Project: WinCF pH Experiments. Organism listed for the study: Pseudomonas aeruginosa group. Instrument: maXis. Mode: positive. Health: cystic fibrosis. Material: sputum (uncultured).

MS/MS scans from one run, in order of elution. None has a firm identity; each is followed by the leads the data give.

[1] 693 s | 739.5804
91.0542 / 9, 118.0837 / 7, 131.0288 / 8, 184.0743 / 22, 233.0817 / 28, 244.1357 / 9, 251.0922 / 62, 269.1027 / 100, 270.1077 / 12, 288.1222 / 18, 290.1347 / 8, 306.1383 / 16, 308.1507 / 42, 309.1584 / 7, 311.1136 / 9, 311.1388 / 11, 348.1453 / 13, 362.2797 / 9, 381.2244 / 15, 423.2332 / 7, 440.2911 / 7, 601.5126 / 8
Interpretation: Small ions: 91.0542 C7H7+. No confident formula. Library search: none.

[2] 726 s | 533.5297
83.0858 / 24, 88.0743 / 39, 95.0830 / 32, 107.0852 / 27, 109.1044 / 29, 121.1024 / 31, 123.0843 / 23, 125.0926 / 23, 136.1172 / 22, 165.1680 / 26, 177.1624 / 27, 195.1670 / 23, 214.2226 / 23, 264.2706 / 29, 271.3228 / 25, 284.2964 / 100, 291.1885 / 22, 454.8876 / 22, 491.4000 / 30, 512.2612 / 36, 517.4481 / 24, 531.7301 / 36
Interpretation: Fragments: 177.1624 C13H21+, 107.0852 C8H11+, 83.0858 C6H11+. Best ion formula, uncertain: C36H69O2+. Some main peaks are unassigned, so the spectrum may be mixed.

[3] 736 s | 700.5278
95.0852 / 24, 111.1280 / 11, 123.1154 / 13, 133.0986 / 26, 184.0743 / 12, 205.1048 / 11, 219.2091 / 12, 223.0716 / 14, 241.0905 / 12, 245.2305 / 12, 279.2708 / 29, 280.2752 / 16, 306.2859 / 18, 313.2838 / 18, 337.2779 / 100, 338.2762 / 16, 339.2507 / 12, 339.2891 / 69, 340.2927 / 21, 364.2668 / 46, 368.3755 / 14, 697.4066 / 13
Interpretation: Main product ions: 339.2891 C21H39O3+, 339.2507 C20H35O4+, 223.0716 C8H16O5P+, 219.2091 C16H27+, 95.0852 C7H11+. Best ion formula, uncertain: C39H75NO7P+.

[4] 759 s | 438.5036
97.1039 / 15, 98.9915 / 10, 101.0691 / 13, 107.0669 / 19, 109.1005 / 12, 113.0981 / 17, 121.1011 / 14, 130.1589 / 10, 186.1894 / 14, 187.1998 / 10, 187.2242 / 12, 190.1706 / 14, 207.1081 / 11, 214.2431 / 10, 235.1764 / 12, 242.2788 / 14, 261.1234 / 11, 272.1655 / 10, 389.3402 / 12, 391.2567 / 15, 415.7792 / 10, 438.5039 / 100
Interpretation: Best ion formula, uncertain: C30H64N+. Some main peaks are unassigned, so the spectrum may be mixed.

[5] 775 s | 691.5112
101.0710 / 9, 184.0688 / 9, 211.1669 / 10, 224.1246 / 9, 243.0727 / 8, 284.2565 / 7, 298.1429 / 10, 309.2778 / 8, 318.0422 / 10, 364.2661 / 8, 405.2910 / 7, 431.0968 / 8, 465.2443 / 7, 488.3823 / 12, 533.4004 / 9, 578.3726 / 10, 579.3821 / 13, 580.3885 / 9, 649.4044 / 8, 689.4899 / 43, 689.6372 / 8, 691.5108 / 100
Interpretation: Best ion formula, uncertain: C39H72NaO8+. Another ion of the same compound would help confirm this.

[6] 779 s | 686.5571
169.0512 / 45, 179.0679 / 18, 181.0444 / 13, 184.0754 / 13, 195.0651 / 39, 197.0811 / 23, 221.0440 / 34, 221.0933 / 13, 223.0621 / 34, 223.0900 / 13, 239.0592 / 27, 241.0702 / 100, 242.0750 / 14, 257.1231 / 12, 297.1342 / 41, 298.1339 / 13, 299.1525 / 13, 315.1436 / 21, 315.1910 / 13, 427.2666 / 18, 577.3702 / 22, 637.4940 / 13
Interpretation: Peaks explained: 297.1342 C15H21O6+, 241.0702 C11H13O6+, 195.0651 C10H11O4+. Best ion formula, uncertain: C39H76NO8+.

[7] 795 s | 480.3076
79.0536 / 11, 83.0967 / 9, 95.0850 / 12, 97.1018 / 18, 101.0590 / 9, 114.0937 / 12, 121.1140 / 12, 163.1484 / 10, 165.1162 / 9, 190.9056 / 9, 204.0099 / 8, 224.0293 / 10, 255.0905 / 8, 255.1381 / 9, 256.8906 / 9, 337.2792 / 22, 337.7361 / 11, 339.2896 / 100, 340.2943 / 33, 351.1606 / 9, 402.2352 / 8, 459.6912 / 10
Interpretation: Neutral losses: C2H8NO4P to 339.2896. Assigned ions: 339.2896 C21H39O3+, 255.1381 C17H19O2+, 163.1484 C12H19+, 97.1018 C7H13+, 95.0850 C7H11+, 79.0536 C6H7+. Best ion formula, uncertain: C23H47NO7P+. Class: Glycerophospholipids.

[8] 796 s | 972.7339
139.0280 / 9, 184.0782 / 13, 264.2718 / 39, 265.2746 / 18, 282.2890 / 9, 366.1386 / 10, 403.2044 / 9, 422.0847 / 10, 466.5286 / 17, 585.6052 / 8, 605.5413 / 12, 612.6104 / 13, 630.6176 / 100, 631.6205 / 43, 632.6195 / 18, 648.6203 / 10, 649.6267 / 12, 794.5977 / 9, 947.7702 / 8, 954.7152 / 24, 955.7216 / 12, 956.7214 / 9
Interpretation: No confident formula. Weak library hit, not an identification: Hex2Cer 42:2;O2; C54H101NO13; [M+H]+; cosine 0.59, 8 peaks.
